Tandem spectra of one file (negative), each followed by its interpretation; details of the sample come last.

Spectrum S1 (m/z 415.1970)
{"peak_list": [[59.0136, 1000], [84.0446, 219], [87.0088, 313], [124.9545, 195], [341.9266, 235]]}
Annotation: The ion is C20H31O9-. A better scan would help confirm this. Estimated probability 0.94. The spectrum may be mixed. Retention 19.2 min. Energy setting: 30.

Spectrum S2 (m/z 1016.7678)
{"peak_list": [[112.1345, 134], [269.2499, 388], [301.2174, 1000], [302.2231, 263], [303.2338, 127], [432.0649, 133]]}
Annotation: Fragment formulas: 303.2338 C20H31O2-, 301.2174 C20H29O2-. [M-H]- of C60H108NO9P; a weak lead is CCC=CCC=CCC=CCC=CCC=CCCCC(=O)OC(COC(=O)CCCCCCCCCCCCCCCC)COP(=O)(O)OCCNC(=O)CCCCCCCCCCCCCCCCC or something close to it. Estimated probability 0.51. Retention 19.2 min. Energy setting: 30.
Candidates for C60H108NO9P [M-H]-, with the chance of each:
CCC=CCC=CCC=CCC=CCC=CCCCC(=O)OC(COC(=O)CCCCCCCCCCCCCCCC)COP(=O)(O)OCCNC(=O)CCCCCCCCCCCCCCCCC (0.39)
CCC=CCC=CCC=CCC=CCC=CCCCC(=O)OCC(COP(=O)(O)OCCNC(=O)CCCCCCCCCCCCCCCCC)OC(=O)CCCCCCCCCCCCCCCC (0.13)
CCC=CCC=CCC=CCC=CCC=CCCCC(=O)OCC(COP(=O)(O)OCCNC(=O)CCCCCCCCCCCCCCC)OC(=O)CCCCCCCCCCCCCCCCCC (0.05)
none of these (0.43)

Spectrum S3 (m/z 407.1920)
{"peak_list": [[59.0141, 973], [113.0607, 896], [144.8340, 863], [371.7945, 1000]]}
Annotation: Peaks explained: 113.0607 C6H9O2-, 59.0141 C2H3O2-. Best ion formula, uncertain: C18H31O10-. Estimated probability 0.64. Retention 19.3 min. Energy setting: 30.

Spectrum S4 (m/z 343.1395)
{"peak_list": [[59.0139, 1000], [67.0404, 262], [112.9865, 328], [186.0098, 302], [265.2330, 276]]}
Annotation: Best ion formula, uncertain: C16H23O8-. A better scan would help confirm this. The spectrum may be mixed. Retention 19.3 min. Energy setting: 30.

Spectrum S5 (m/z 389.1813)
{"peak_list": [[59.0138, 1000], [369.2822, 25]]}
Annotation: Best ion formula, uncertain: C18H29O9-. Estimated probability 0.67. The spectrum may be mixed. Retention 19.2 min. Energy setting: 30.

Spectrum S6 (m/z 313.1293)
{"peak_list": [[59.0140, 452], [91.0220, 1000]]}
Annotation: The ion is C15H21O7-. Another ion of the same compound would help confirm this. Some main peaks are unassigned, so the spectrum may be mixed. The spectrum may be mixed. Retention 19.3 min. Energy setting: 30.

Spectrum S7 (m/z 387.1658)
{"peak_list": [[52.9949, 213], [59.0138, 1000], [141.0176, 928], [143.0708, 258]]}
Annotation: Best ion formula, uncertain: C18H27O9-. A better scan would help confirm this. Estimated probability 0.83. The spectrum may be mixed. Retention 19.2 min. Energy setting: 30.

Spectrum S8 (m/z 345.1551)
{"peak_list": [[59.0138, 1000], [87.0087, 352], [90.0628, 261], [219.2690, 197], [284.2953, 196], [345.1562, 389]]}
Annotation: Assigned ions: 87.0087 C3H3O3-, 59.0138 C2H3O2-. Best ion formula, uncertain: C16H25O8-. Estimated probability 0.84. The spectrum may be mixed. Retention 19.2 min. Energy setting: 30.

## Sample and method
Mass spectrometer: Thermo Orbitrap ID-X Tribrid
Run details: method: negative mode lipidomics, C18; run type: pooled QC; chromatography: Reversed phase; Thermo Accucore Vanquish C18+ UHPLC (100 x 2.1mm, 1.5um); material: Worms
Dataset: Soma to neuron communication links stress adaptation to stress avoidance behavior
